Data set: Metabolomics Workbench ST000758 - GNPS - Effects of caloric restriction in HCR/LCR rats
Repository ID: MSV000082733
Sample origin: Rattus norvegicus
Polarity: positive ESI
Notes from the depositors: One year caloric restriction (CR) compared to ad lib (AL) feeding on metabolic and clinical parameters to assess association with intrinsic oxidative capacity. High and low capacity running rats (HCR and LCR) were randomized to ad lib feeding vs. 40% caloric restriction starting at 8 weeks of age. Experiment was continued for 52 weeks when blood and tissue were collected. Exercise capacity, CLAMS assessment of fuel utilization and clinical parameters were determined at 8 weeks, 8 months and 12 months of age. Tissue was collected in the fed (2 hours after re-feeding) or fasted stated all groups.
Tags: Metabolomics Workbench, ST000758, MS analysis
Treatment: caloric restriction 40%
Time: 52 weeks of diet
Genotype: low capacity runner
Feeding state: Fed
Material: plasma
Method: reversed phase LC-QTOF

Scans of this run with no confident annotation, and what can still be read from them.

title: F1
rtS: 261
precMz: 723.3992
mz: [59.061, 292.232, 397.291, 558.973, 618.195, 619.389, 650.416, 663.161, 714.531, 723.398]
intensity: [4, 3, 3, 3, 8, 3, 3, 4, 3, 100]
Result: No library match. No confident formula. Low-mass fragments fit 59.061 C2H7N2+.

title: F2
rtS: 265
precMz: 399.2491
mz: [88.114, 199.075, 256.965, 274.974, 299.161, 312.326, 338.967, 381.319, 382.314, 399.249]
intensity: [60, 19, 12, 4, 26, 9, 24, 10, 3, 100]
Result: Ion formula C18H40O7P+; adduct and structure open. A better scan would help confirm this.

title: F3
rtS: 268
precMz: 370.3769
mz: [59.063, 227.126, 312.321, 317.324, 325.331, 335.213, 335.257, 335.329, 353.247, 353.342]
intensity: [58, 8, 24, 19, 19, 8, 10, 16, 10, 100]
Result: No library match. No confident formula.

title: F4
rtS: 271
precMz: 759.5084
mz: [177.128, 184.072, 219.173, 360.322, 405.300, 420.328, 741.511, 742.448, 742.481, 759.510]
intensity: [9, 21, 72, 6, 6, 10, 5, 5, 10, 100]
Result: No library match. Tentative formulas, best first: C45H67N4O6+ (score 0.09, explains 75%).

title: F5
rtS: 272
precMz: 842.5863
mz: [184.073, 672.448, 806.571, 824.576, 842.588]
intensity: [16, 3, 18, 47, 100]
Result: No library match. No confident formula. Precursor loses H2O to 824.576, 2 H2O to 806.571.

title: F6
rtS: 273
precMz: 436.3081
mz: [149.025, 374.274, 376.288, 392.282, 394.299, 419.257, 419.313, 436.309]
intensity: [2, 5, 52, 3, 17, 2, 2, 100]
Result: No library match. No confident formula. Precursor loses C2H2O to 394.299, C2H4O2 to 376.288.

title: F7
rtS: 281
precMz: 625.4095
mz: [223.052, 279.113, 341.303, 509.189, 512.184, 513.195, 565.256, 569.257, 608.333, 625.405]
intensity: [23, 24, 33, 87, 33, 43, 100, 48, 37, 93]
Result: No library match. No confident formula.

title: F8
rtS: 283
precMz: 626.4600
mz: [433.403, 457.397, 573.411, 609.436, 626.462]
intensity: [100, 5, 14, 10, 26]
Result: C35H64NO8+; most likely C35H60O8 as [M+NH4]+. No structure assigned.
Chance of each structure for C35H60O8 [M+NH4]+: CCCCCCCCCCCCCCCCCCCCCCCc1cc(O)cc(OC2OC(C(=O)O)C(O)C(O)C2O)c1 (in silico) (0.14); CCCCCCCCCCCCCCCCCCCCCc1cc(OC)c(C)c(OC2OC(C(=O)O)C(O)C(O)C2O)c1 (in silico) (0.03); other (0.83)
Annotated peaks: 433.403: C29H53O2+; 609.436: C35H61O8+ (loss of NH3); 626.462: C35H64NO8+ precursor
